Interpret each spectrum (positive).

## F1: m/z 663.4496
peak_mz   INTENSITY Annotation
439.2018  15        C26H32O4P+
495.2639  100       C30H40O4P+
551.3263  66        C34H48O4P+
607.3889  16        C38H56O4P+
663.4463  1         C42H64O4P+ (precursor)
Result: Likely Tris(2,4-di-tert-butylphenyl)phosphate, CC(C)(C)c1ccc(OP(=O)(Oc2ccc(C(C)(C)C)cc2C(C)(C)C)Oc2ccc(C(C)(C)C)cc2C(C)(C)C)c(C(C)(C)C)c1 (C42H63O4P, [M+H]+). Class: Organic phosphoric acids and derivatives. Estimated probability 0.80. Elutes at 55.9 min.
Possible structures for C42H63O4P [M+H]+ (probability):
  Tris(2,4-di-tert-butylphenyl)phosphate, CC(C)(C)c1ccc(OP(=O)(Oc2ccc(C(C)(C)C)cc2C(C)(C)C)Oc2ccc(C(C)(C)C)cc2C(C)(C)C)c(C(C)(C)C)c1 0.80
  tris(3,5-ditert-butylphenyl) phosphate, CC(C)(C)c1cc(OP(=O)(Oc2cc(C(C)(C)C)cc(C(C)(C)C)c2)Oc2cc(C(C)(C)C)cc(C(C)(C)C)c2)cc(C(C)(C)C)c1 0.04
  not listed 0.16

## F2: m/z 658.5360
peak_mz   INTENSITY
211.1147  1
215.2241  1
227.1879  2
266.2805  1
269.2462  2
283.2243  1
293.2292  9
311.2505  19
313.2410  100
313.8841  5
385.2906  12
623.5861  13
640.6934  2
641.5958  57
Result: Composition C41H72NO5+; not identified further. This scan alone may not settle the call. Much of the strong signal is not assigned to this ion. Elutes at 55.5 min.

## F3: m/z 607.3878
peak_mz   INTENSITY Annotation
383.1388  3
439.2016  26        C26H32O4P+
495.2635  100       C30H40O4P+
551.3258  23        C34H48O4P+
607.3875  1         C38H56O4P+ (precursor)
Result: C38H56O4P+; most likely C38H55O4P as [M+H]+. No structure assigned. Class: Organic phosphoric acids and derivatives. Estimated probability 0.88. Elutes at 56.1 min.
Possible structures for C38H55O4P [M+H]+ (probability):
  CC(C)(C)c1ccc(OP(=O)(Oc2ccc(C(C)(C)C)cc2C(C)(C)C)Oc2ccc(C(C)(C)C)cc2C(C)(C)C)cc1 (in silico) 0.16
  (2-tert-butylphenyl) bis(2,4-ditert-butylphenyl) phosphate, CC(C)(C)c1ccc(OP(=O)(Oc2ccccc2C(C)(C)C)Oc2ccc(C(C)(C)C)cc2C(C)(C)C)c(C(C)(C)C)c1 0.04
  not listed 0.80

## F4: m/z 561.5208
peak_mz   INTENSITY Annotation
135.0420  5
149.0785  3
163.0706  3
247.2857  3
261.2514  12
263.2188  3
265.1294  8
279.2303  100       C18H31O2+
280.0334  3
283.2310  3
287.2803  5
305.2193  14
462.2407  3
501.3739  5
503.5131  4
525.5294  8
543.5582  68
544.5814  6
Result: C37H69O3+; most likely C37H68O3 as [M+H]+. No structure assigned. This scan alone may not settle the call. Estimated probability 0.76. Elutes at 55.8 min.

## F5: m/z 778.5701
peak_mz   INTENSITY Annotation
292.3196  1
294.3135  2
361.2938  5
364.2910  12
385.3702  3
386.3061  5
387.3233  42        C26H43O2+
389.3331  29
390.2791  73        C27H36NO+
390.9814  4
392.2927  100
393.3077  15
394.3029  6
415.3051  7
418.3272  22
637.5764  58
734.5615  3
760.6366  28
Result: Ion formula probably C45H81NO7P+. Class: Glycerophospholipids. Estimated probability 0.74. Elutes at 56.3 min.

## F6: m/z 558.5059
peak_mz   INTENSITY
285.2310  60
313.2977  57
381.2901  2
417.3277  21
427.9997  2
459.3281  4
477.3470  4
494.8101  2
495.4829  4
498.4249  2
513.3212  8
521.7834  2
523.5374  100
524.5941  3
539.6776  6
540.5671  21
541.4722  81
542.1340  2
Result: Ion formula probably C33H68NO5+. This scan alone may not settle the call. Elutes at 55.6 min.

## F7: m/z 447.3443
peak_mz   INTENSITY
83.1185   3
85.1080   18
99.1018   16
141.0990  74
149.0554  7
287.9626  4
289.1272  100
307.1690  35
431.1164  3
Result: Ion formula probably C28H47O4+. Much of the strong signal is not assigned to this ion. Elutes at 56.2 min.

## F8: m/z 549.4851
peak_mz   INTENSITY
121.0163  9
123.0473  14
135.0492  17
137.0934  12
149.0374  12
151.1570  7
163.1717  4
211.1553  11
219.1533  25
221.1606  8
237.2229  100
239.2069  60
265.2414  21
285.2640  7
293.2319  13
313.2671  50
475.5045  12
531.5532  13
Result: Composition C35H65O4+; not identified further. This scan alone may not settle the call. Elutes at 56.1 min.

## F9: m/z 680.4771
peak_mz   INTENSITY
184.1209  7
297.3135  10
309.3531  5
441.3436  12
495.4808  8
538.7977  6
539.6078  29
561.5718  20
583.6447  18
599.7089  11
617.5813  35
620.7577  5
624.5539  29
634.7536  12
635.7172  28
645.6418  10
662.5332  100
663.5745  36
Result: Ion formula probably C42H67NO4P+. Another ion of the same compound would help confirm this. Much of the strong signal is not assigned to this ion. Elutes at 55.9 min.

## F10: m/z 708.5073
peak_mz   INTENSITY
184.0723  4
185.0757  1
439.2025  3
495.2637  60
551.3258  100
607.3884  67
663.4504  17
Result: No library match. Candidate ion formulas, none certain: C44H71NO4P+ (97% of fragment height). Neutral losses: C2H7N to 663.4504. Elutes at 55.8 min.

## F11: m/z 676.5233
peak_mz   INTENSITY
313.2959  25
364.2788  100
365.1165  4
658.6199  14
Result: Ion formula probably C37H75NO7P+. Elutes at 55.5 min.

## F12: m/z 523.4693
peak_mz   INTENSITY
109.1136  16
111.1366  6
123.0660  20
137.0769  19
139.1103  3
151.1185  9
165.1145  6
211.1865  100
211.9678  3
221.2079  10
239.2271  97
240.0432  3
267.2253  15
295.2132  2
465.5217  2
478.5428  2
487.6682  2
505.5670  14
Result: Composition C33H63O4+; not identified further. This scan alone may not settle the call. Much of the strong signal is not assigned to this ion. Elutes at 55.6 min.

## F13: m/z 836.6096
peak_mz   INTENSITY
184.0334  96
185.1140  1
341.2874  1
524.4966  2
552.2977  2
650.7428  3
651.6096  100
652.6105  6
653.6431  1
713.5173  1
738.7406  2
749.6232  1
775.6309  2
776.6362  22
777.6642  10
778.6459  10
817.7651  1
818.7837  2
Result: Ion formula probably C48H87NO8P+. This scan alone may not settle the call. Elutes at 55.7 min.

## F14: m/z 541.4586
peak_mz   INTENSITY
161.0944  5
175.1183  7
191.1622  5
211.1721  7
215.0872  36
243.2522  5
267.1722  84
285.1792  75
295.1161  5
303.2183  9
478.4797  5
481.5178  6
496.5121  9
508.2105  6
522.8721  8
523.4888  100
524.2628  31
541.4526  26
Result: Composition C36H61O3+; not identified further. This scan alone may not settle the call. Much of the strong signal is not assigned to this ion. Elutes at 56.5 min.

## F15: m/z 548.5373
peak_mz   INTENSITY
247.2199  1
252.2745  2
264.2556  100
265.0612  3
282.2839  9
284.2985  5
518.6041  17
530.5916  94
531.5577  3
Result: Composition C36H70NO2+; not identified further. This scan alone may not settle the call. Much of the strong signal is not assigned to this ion. Elutes at 56.4 min.

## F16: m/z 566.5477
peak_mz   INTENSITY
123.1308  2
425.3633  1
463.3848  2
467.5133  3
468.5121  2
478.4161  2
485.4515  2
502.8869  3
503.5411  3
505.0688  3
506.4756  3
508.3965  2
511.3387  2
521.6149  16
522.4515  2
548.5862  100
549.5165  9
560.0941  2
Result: Ion formula probably C36H72NO3+. Elutes at 56.5 min.

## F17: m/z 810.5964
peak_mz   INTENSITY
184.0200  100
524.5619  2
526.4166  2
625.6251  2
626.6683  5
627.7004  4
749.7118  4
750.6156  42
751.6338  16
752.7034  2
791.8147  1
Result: Ion formula probably C46H85NO8P+. Elutes at 55.8 min.

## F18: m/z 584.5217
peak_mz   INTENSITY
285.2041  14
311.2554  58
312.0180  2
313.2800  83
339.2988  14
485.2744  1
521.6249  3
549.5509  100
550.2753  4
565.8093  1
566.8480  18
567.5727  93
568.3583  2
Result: Ion formula probably C35H70NO5+. Much of the strong signal is not assigned to this ion. Elutes at 56.0 min.

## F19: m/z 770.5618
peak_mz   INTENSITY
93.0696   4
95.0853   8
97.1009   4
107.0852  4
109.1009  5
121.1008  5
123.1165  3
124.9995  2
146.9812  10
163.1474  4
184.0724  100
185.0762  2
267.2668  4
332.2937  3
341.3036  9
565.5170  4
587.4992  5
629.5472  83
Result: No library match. Formula: undetermined. Neutral losses: C2H8NO4P to 629.5472. By mass alone: 109.1009 C8H13+, 95.0853 C7H11+. Elutes at 56.2 min.

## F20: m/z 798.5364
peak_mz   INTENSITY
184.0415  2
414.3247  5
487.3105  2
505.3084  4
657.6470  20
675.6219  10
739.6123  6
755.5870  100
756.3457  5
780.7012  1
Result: Composition C45H78NNaO7P+; not identified further. This scan alone may not settle the call. Much of the strong signal is not assigned to this ion. Elutes at 55.4 min.

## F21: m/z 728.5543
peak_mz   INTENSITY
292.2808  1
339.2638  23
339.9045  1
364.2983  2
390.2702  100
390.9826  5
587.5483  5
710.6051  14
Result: Ion formula probably C41H79NO7P+. This scan alone may not settle the call. Elutes at 56.0 min.

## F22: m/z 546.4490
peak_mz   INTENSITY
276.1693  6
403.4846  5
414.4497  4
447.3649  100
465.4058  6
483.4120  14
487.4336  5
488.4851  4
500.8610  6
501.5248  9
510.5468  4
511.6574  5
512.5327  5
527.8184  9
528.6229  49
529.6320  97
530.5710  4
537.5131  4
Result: Ion formula probably C34H60NO4+. Elutes at 55.8 min.

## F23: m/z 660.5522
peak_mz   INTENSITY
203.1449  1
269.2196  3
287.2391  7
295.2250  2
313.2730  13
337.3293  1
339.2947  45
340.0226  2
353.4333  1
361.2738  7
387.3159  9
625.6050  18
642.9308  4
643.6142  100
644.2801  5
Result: Composition C41H74NO5+; not identified further. This scan alone may not settle the call. Much of the strong signal is not assigned to this ion. Elutes at 56.5 min.

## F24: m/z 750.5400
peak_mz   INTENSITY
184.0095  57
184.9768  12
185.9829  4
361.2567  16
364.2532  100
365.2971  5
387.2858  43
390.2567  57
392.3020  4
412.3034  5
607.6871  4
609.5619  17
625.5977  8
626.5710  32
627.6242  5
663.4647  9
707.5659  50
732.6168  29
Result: Ion formula probably C43H77NO7P+. Elutes at 55.9 min.

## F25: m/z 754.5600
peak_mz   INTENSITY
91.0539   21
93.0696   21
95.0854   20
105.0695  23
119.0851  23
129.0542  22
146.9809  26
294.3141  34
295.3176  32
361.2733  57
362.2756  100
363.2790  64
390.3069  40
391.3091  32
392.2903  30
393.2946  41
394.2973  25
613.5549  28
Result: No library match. Formula: undetermined. By mass alone: 129.0542 C6H9O3+, 119.0851 C9H11+, 105.0695 C8H9+, 95.0854 C7H11+, 93.0696 C7H9+, 91.0539 C7H7+. Elutes at 56.1 min.

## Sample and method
Sample origin: Mus musculus
Acquired on: LTQ Orbitrap Velos
Time: 1 days
Material: lung
Method: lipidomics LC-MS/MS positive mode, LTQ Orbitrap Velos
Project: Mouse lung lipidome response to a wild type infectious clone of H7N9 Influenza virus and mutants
